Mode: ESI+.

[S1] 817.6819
1) 102.058, 9
2) 129.104, 6
3) 138.133, 6
4) 158.025, 7
5) 184.073, 100 <C5H15NO4P+>
6) 185.077, 15
7) 186.089, 10 <C5H17NO4P+>
8) 358.904, 7
9) 513.895, 7
10) 566.895, 7
Annotation: Tentatively the lipid PC O-38:2 (C46H90NO7P, [M+NH4]+). This scan alone may not settle the call. Elutes at 6.6 min.

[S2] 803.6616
1) 148.992, 12
2) 184.074, 100
3) 185.080, 13 <C9H13O4+>
4) 363.335, 17
5) 491.179, 13
6) 524.273, 16
7) 606.992, 13
8) 609.198, 12
9) 661.603, 20
10) 803.667, 14 <C45H92N2O7P+ (precursor)>
Annotation: Best ion formula, uncertain: C45H92N2O7P+. Elutes at 6.8 min.

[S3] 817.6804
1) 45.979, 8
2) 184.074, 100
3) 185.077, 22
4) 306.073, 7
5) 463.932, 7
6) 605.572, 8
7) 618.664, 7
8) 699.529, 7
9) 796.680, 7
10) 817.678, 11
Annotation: C46H94N2O7P+; most likely C46H90NO7P as [M+NH4]+. No structure assigned. Elutes at 6.9 min.

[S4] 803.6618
1) 184.074, 100
2) 226.898, 11
3) 251.138, 12
4) 465.341, 15 <C23H50N2O5P+>
5) 472.228, 12
6) 506.777, 11
7) 659.611, 16
8) 661.612, 15
9) 662.610, 12
10) 672.967, 12
Annotation: Best ion formula, uncertain: C45H92N2O7P+. Elutes at 7.1 min.

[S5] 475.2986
1) 95.085, 16 <C7H11+>
2) 154.067, 12
3) 251.048, 100
4) 252.054, 24
5) 282.150, 14
6) 307.110, 59 <C16H20O4P+>
7) 363.173, 44 <C20H28O4P+>
8) 364.178, 20
9) 406.107, 16
10) 420.240, 13
Annotation: Best ion formula, uncertain: C28H44O4P+. This scan alone may not settle the call. Elutes at 8.3 min.
Ranked candidates for C28H43O4P [M+H]+: CC(C)(C)CC(C)(C)c1ccc(OP(=O)(O)Oc2ccc(C(C)(C)CC(C)(C)C)cc2)cc1: 0.19; bis(4-tert-butylphenyl) 2-ethylhexyl phosphate, CCCCC(CC)COP(=O)(Oc1ccc(C(C)(C)C)cc1)Oc1ccc(C(C)(C)C)cc1: 0.14; bis(2,4-ditert-butylphenyl) hydrogen phosphate, CC(C)(C)c1ccc(OP(=O)(O)Oc2ccc(C(C)(C)C)cc2C(C)(C)C)c(C(C)(C)C)c1: 0.03; not listed: 0.64

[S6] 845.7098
1) 86.097, 7 <C5H12N+>
2) 104.108, 7 <C5H14NO+>
3) 184.073, 100 <C5H15NO4P+>
4) 259.059, 6
5) 582.377, 6
6) 659.597, 8
7) 661.610, 27
8) 662.611, 14
9) 843.685, 7
10) 845.720, 10
Annotation: Probably PC O-40:2, C48H94NO7P, as [M+NH4]+. Elutes at 8.5 min.

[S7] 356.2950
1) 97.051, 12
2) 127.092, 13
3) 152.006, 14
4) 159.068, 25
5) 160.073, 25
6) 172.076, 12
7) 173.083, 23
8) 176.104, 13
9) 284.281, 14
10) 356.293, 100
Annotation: Best ion formula, uncertain: C24H38NO+. This scan alone may not settle the call. Elutes at 8.7 min.

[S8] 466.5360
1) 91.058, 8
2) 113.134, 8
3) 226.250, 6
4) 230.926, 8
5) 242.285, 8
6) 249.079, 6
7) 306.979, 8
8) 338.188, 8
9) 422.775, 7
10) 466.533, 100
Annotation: Best ion formula, uncertain: C32H68N+. This scan alone may not settle the call. Elutes at 9.7 min.

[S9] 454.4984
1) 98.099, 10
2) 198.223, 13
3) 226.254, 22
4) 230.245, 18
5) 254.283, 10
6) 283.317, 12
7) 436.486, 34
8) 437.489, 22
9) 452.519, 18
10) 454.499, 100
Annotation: Best ion formula, uncertain: C30H64NO+. Elutes at 10.1 min.

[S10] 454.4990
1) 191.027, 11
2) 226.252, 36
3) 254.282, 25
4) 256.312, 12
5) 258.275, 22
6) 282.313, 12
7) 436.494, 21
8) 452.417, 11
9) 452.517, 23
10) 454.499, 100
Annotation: Best ion formula, uncertain: C30H64NO+. This scan alone may not settle the call. Elutes at 10.1 min.

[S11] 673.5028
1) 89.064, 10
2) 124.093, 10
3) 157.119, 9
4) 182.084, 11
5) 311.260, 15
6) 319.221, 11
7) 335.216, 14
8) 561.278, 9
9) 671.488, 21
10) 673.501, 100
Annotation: Best ion formula, uncertain: C39H70NaO7+. Another ion of the same compound would help confirm this. Elutes at 10.3 min.

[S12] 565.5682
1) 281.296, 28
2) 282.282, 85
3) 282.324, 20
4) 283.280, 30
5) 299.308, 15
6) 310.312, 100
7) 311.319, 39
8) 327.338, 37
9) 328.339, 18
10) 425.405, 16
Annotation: Composition C36H73N2O2+; not identified further. This scan alone may not settle the call. Elutes at 10.5 min.

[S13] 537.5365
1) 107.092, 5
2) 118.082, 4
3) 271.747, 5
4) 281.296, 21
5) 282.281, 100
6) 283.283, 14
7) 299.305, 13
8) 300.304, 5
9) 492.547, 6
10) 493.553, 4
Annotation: Best ion formula, uncertain: C34H69N2O2+. This scan alone may not settle the call. Elutes at 10.5 min.

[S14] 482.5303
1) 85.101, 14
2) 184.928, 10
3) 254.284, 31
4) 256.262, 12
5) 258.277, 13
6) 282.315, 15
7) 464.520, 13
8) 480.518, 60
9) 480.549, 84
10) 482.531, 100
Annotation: Neutral losses: H2O to 464.520. By mass alone: 85.101 C6H13+. No confident formula. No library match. Elutes at 10.6 min.

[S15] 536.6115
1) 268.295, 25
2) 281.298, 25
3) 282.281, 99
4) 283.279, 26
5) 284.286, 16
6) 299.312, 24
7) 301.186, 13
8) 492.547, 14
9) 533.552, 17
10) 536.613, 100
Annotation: No confident formula. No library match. Elutes at 10.9 min.

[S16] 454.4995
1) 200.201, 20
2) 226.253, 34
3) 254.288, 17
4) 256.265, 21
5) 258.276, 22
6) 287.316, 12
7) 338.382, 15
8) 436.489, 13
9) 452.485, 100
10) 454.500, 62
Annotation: Best ion formula, uncertain: C30H64NO+. This scan alone may not settle the call. Elutes at 10.9 min.

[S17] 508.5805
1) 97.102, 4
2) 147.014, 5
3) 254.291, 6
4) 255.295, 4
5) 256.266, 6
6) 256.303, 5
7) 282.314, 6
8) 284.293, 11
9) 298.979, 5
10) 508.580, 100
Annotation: Best ion formula, uncertain: C35H74N+. This scan alone may not settle the call. Elutes at 11.0 min.

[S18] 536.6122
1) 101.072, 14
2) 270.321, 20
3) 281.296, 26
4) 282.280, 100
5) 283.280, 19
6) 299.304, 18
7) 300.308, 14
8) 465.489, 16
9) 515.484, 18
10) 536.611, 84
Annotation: Best ion formula, uncertain: C37H78N+. Some main peaks are unassigned, so the spectrum may be mixed. Elutes at 11.1 min.

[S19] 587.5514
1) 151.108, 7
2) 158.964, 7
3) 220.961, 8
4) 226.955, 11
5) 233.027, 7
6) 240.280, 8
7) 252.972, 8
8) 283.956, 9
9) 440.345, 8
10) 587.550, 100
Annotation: Best ion formula, uncertain: C36H72N2NaO2+. Another ion of the same compound would help confirm this. Elutes at 11.5 min.

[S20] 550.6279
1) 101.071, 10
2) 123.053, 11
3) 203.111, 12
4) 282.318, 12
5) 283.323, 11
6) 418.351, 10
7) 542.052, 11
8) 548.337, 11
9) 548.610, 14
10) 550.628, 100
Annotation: Best ion formula, uncertain: C38H80N+. Elutes at 11.8 min.

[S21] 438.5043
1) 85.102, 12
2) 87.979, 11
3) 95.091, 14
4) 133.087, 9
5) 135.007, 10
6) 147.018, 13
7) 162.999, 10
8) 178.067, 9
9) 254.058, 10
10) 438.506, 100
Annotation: Best ion formula, uncertain: C30H64N+. This scan alone may not settle the call. Elutes at 12.1 min.

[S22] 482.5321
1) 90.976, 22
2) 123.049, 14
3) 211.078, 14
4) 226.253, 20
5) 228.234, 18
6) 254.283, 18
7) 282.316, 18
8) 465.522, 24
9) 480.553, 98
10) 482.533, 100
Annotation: Best ion formula, uncertain: C32H68NO+. This scan alone may not settle the call. Some main peaks are unassigned, so the spectrum may be mixed. Elutes at 12.2 min.

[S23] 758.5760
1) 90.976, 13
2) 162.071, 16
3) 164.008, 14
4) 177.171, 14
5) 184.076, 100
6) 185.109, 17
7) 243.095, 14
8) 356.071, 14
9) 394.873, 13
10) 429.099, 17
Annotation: Best ion formula, uncertain: C42H81NO8P+. This scan alone may not settle the call. Elutes at 12.2 min.

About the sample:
Study organism: Homo sapiens
Acquired on: maXis
Preparation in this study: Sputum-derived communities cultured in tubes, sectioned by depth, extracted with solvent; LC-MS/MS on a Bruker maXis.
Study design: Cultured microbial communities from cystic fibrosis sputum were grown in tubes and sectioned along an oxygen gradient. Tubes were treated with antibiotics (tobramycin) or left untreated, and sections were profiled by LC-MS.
This injection: material: sputum culture section; treatment: untreated
Project: 3D WinCF Tubes
Keywords: cystic fibrosis
